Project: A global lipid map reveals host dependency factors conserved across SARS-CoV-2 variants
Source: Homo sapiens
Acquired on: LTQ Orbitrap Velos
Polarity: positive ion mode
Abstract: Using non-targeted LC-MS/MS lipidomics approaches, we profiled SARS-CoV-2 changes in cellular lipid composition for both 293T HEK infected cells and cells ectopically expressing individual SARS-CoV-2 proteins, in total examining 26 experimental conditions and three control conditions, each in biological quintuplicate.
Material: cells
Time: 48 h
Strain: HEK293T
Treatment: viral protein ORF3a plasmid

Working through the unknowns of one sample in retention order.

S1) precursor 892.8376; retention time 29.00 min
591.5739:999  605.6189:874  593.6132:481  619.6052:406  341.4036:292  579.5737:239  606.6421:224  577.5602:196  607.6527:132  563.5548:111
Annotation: Ion formula probably C56H110NO6+. Estimated probability 0.86.
Peaks:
577.5602: C38H73O3+
579.5737: C38H75O3+
591.5739: C39H75O3+
619.6052: C41H79O3+

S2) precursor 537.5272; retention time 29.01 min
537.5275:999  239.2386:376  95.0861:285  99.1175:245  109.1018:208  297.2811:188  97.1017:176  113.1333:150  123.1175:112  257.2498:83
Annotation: Ranked ion formulas (unconfirmed): C35H69O3+ (93% of fragment height). If right, neutral C35H68O3, [M+H]+. Assuming C35H69O3+: main product ions: 297.2811 C19H37O2+, 257.2498 C16H33O2+, 239.2386 C16H31O+, 123.1175 C9H15+, 113.1333 C8H17+, 109.1018 C8H13+, 99.1175 C7H15+, 97.1017 C7H13+, 95.0861 C7H11+. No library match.

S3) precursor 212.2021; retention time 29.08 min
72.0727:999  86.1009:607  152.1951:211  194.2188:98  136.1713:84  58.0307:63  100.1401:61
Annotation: Ion formula probably C13H26NO+. Much of the strong signal is not assigned to this ion.
